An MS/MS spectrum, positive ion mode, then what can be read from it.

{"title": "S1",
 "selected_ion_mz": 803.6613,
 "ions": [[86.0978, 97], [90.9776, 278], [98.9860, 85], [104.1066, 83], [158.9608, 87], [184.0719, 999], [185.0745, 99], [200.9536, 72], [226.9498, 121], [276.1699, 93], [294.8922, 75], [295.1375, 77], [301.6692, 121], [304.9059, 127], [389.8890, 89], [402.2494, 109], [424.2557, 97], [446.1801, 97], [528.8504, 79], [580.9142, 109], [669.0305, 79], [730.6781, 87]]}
Ion formula probably C45H92N2O7P+. Retention time: 340 s.

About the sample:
Mass spectrometer: maXis
Extract: methanol
Time: 72 h anaerobic incubation
Strain: Sutterella wadsworthensis HGA0223
Method: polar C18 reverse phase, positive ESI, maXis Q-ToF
Medium: fecal culture medium with bile salts
Run type: medium control
Project: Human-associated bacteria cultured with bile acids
